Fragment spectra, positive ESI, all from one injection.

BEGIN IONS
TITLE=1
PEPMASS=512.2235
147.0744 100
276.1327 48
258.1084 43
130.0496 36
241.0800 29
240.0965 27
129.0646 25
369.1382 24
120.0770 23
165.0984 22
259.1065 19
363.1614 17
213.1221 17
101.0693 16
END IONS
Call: Low-mass fragments fit 147.0744 C5H11N2O3+, 101.0693 C4H9N2O+. Elutes at 159 s.

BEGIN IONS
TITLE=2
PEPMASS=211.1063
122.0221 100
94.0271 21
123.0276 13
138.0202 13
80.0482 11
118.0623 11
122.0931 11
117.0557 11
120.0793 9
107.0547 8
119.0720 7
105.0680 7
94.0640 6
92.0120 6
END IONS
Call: Best ion formula, uncertain: C10H15N2O3+. Elutes at 171 s.

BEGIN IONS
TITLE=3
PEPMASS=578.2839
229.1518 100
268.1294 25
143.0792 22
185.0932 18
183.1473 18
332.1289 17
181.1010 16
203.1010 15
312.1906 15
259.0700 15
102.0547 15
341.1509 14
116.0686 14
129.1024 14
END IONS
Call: Low-mass fragments fit 129.1024 C6H13N2O+, 116.0686 C5H10NO2+, 102.0547 C4H8NO2+. Elutes at 178 s.

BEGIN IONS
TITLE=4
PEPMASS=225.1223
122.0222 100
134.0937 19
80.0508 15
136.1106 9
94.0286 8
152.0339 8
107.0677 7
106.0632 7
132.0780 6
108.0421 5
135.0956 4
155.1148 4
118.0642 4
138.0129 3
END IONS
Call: Likely formula C11H16N2O3 ([M+H]+, ion C11H17N2O3+). Elutes at 187 s.
Chance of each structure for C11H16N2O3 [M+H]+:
- NCCCCCn1c(C=O)ccc1C(=O)O (in silico) 0.17
- not listed 0.83

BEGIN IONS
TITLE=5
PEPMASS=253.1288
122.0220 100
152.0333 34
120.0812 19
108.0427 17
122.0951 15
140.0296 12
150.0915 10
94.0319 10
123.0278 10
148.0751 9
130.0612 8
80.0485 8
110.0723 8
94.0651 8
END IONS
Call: Best ion formula, uncertain: C11H17N4O3+. Elutes at 192 s.

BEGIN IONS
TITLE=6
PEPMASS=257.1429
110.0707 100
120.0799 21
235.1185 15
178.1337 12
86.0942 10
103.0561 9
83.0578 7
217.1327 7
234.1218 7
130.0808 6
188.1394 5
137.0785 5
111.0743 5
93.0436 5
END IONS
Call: Low-mass fragments fit 120.0799 C8H10N+. Formula candidates: C11H21N4OS+, score 0.10. Elutes at 194 s.

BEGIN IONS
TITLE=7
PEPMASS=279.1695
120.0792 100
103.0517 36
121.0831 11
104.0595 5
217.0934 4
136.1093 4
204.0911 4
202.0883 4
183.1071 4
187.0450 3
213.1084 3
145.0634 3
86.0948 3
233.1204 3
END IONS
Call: Best ion formula, uncertain: C15H23N2O3+. The call may need more than this one scan. Elutes at 205 s.
Chance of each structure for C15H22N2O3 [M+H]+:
- H-Leu-Phe-OH, CC(C)CC(N)C(=O)NC(Cc1ccccc1)C(=O)O 0.04
- H-Ile-Phe, CCC(C)C(N)C(=O)NC(Cc1ccccc1)C(=O)O 0.03
- Phenylalanylisoleucine, CCC(C)C(NC(=O)C(N)Cc1ccccc1)C(=O)O 0.03
- not listed 0.90

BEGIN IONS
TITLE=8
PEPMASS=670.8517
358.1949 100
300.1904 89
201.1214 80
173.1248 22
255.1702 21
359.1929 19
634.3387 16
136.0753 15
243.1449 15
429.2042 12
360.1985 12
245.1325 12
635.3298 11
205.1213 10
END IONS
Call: Low-mass fragments fit 136.0753 C8H10NO+. Elutes at 241 s.

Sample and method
Species: Mus musculus
Instrument: maXis
Study design: Fecal cultures were incubated with microbially conjugated bile acids (amino acid conjugates of Gly, Ile, Leu, Phe, Tyr) at three concentrations. Blanks, extraction blanks, no-sample wells and unexposed fecal samples serve as controls.
Preparation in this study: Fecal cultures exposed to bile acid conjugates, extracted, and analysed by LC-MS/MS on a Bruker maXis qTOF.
Dose: 5 uM
Treatment: Phe-conjugated bile acid
Material: fecal culture
Method: LC-MS maXis
Project: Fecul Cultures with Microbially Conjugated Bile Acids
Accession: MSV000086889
